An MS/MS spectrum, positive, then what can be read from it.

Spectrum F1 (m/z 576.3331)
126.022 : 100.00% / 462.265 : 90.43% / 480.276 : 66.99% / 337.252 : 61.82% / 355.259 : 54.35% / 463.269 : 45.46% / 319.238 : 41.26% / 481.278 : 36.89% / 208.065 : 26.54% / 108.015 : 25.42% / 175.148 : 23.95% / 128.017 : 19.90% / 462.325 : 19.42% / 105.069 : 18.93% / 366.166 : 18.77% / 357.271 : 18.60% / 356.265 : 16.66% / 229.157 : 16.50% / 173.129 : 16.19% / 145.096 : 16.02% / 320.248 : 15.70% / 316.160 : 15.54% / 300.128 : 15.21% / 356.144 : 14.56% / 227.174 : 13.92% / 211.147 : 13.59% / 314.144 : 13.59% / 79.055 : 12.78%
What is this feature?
Low-mass fragments fit 145.096 C6H13N2O2+, 105.069 C8H9+, 79.055 C6H7+. No confident formula. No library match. RT 4.4 min.

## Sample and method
Organism: Mus musculus
Mass spectrometer: maXis
Study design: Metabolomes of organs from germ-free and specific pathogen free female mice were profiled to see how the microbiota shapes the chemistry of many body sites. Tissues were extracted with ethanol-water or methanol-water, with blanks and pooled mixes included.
This injection: health: healthy; method: extraction ethanol-water (9:1); C18 positive ESI; sex: female; genotype: germ free; extract: ethanol-water (9:1)
Title: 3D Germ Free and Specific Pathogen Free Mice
